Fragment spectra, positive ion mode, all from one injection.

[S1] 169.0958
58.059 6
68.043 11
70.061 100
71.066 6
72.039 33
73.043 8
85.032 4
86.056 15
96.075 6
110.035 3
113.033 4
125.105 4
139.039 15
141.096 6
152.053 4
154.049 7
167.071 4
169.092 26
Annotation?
Likely formula C8H12N2O2 ([M+H]+, ion C8H13N2O2+). Some main peaks are unassigned, so the spectrum may be mixed. RT = 0.6 min

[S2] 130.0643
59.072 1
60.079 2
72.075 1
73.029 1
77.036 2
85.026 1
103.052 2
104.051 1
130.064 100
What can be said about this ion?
Composition C9H8N+; not identified further. This scan alone may not settle the call. RT = 0.9 min

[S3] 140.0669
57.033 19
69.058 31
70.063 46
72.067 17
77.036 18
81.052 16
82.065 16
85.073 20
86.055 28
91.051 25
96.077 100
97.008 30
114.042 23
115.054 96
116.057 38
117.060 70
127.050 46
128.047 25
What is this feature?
Tentative composition C5H11NNaO2+. This scan alone may not settle the call. Some main peaks are unassigned, so the spectrum may be mixed. RT = 0.9 min

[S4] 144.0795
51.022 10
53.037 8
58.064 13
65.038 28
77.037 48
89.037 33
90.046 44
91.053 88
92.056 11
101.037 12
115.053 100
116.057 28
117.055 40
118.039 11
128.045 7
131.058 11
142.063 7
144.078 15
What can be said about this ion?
Composition C10H10N+; not identified further. This scan alone may not settle the call. Confidence 0.98. RT = 0.9 min.
Annotated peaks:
- 51.022 C4H3+ (C6H7N lost)
- 65.038 C5H5+ (C5H5N lost)
- 77.037 C6H5+ (C4H5N lost)
- 89.037 C7H5+ (C3H5N lost)
- 91.053 C7H7+ (C3H3N lost)
- 101.037 C8H5+ (C2H5N lost)
- 115.053 C9H7+ (CH3N lost)

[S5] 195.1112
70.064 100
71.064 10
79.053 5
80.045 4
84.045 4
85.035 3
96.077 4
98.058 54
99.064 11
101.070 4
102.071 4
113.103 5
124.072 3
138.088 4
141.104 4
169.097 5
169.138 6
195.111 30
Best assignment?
Composition C10H15N2O2+; not identified further. This scan alone may not settle the call. Confidence 0.98. RT = 0.9 min.
Annotated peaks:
- 70.064 C4H8N+ (C6H7NO2 lost)
- 79.053 C6H7+ (C4H8N2O2 lost)
- 84.045 C4H6NO+ (C6H9NO lost)
- 98.058 C5H8NO+ (C5H7NO lost)
- 101.070 C4H9N2O+ (C6H6O lost)
- 169.097 C8H13N2O2+ (C2H2 lost)
- 195.111 precursor

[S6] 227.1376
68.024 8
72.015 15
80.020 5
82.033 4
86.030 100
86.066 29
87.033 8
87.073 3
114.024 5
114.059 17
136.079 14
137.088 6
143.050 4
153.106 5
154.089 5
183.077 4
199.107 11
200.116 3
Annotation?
Tentative composition C11H19N2O3+. This scan alone may not settle the call. Some main peaks are unassigned, so the spectrum may be mixed. RT = 1.0 min

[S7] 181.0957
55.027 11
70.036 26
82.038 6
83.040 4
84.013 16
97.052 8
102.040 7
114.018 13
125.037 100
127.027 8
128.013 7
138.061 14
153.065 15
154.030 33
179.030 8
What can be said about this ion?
Composition C9H13N2O2+; not identified further. This scan alone may not settle the call. Some main peaks are unassigned, so the spectrum may be mixed. RT = 1.1 min

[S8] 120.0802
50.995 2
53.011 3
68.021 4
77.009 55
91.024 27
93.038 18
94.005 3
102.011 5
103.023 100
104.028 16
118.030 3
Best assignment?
Tentative composition C8H10N+. Some main peaks are unassigned, so the spectrum may be mixed. RT = 1.1 min

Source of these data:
Organism or sample type: Antarctic bacteria
Mass spectrometer: Agilent QTOF
Sample: treatment: sodium nitroprusside (SNP)
Study: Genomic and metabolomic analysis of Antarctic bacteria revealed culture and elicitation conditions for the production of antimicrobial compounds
